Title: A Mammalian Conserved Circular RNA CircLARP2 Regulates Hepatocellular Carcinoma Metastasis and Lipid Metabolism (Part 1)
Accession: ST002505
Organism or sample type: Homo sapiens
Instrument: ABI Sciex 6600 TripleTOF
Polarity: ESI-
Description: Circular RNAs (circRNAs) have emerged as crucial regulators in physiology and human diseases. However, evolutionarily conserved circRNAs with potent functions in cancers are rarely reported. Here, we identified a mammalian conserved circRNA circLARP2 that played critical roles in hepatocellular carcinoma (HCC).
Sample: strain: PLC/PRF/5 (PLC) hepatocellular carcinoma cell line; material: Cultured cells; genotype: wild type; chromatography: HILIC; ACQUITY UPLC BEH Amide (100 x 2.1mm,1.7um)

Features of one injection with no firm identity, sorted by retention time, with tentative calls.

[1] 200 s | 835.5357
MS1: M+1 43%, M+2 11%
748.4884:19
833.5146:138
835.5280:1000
Best ion formula, uncertain: C43H80O13P-. This scan alone may not settle the call.

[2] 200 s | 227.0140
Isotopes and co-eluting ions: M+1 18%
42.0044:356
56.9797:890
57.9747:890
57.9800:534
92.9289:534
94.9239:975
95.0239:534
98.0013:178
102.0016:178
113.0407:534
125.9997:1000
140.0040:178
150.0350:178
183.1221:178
Ion formula C8H7N2O4S-; adduct and structure open. This scan alone may not settle the call.

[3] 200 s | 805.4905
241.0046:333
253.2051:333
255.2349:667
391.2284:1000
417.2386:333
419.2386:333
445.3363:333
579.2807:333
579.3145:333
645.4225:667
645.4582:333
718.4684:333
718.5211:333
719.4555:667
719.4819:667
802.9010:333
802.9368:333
Tentatively the lipid PI 32:2 (C41H75O13P, [M-H]-).

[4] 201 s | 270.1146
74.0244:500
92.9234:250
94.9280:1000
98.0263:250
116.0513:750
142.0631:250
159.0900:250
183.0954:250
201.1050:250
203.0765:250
Low-mass fragments fit 116.0513 C8H6N-, 74.0244 C2H4NO2-. Commonly read as 74.0244 (glycinate), though other structures fit. The spectrum may be mixed.

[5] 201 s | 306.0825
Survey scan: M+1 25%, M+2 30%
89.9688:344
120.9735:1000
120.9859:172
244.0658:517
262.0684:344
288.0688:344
Tentative formulas, best first: C15H14ClFN3O-, score 0.11.

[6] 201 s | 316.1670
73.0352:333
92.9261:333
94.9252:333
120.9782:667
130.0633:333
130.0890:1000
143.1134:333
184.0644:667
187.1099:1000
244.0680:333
Best ion formula, uncertain: C17H22N3O3-. Some main peaks are unassigned, so the spectrum may be mixed.

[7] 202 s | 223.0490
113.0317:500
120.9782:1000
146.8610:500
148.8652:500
Reads as inorganic or metal-containing ion. Confidence 0.65.

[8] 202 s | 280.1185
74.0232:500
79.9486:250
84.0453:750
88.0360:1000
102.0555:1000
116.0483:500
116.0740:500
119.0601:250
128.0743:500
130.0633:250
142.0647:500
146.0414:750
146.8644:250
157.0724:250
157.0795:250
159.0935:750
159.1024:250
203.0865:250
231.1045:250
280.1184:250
Best ion formula, uncertain: C14H18NO5-. Some main peaks are unassigned, so the spectrum may be mixed.

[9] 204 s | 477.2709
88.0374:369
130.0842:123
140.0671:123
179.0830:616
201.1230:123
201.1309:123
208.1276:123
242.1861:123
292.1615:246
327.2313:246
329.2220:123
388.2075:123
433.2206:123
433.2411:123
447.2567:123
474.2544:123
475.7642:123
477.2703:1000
Best ion formula, uncertain: C24H37N4O6-. Confidence 0.51.
Candidates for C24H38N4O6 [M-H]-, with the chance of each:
- CC(C)CC(NC(=O)C(C)NC(=O)C(CC(C)C)NC(=O)C(N)Cc1ccc(O)cc1)C(=O)O, p=13%
- something else, p=87%

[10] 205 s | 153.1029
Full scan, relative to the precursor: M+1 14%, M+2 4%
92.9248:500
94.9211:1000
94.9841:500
Best ion formula, uncertain: C8H13N2O-. Some main peaks are unassigned, so the spectrum may be mixed.

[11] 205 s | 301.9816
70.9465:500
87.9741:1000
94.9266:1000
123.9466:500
Reads as inorganic or metal-containing ion. Confidence 0.65.

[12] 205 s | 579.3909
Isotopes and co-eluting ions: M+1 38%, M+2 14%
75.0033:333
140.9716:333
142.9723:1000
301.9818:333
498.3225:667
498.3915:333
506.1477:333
Best ion formula, uncertain: C33H55O8-. This scan alone may not settle the call.

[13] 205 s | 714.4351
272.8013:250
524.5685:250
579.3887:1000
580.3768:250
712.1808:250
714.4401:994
Tentative formulas, best first: C37H65NO10P-, score 0.11.

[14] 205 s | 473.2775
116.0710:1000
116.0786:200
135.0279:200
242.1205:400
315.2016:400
Best ion formula, uncertain: C25H37N4O5-. Confidence 0.54.
Candidates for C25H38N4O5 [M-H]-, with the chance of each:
- CCC(C)C(NC(=O)C(Cc1ccccc1)NC(=O)C1CCCN1)C(=O)NC(C(=O)O)C(C)C, p=28%
- CCC(C)C(NC(=O)C1CCCN1C(=O)C(N)Cc1ccccc1)C(=O)NC(C(=O)O)C(C)C, p=3%
- something else, p=69%

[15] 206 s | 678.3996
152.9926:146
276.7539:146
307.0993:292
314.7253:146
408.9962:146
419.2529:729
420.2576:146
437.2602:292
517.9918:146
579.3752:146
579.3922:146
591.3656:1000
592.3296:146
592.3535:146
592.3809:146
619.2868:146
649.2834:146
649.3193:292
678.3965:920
Tentatively the lipid PS O-26:2 (C32H60NO9P, [M+HCOO]-).

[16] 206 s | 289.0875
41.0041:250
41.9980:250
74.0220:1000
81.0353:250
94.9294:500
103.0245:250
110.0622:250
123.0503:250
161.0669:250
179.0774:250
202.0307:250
Low-mass fragments fit 110.0622 C6H8NO-, 81.0353 C5H5O-, 41.0041 C2HO-.

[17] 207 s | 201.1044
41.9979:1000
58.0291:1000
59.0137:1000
Best ion formula, uncertain: C12H13N2O-. This scan alone may not settle the call. Confidence 0.71.
Candidates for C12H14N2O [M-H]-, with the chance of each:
- N-Acetyltryptamine, CC(=O)NCCc1c[nH]c2ccccc12, p=26%
- something else, p=74%

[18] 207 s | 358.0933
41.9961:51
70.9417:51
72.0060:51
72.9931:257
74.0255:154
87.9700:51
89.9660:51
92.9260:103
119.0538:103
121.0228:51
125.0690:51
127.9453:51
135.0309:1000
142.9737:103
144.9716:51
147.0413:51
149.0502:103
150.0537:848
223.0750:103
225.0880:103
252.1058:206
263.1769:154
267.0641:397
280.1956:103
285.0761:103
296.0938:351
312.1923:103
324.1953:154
Best ion formula, uncertain: C18H16NO7-. Confidence 0.86.
Candidates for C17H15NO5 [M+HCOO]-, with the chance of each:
- Benorilate, CC(=O)Nc1ccc(OC(=O)c2ccccc2OC(C)=O)cc1, p=26%
- something else, p=74%

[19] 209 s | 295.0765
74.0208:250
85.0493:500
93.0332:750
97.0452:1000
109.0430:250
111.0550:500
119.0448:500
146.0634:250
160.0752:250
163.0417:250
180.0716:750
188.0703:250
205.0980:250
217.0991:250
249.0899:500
Best ion formula, uncertain: C13H15N2O4S-. Confidence 0.65.
Candidates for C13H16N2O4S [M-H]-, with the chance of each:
- O=C(O)C(Cc1ccc(O)cc1)NC(=O)C1NCCS1 (in silico), p=9%
- O=C(O)C(Cc1ccc(O)cc1)NC(=O)C1CSCN1, p=5%
- something else, p=86%
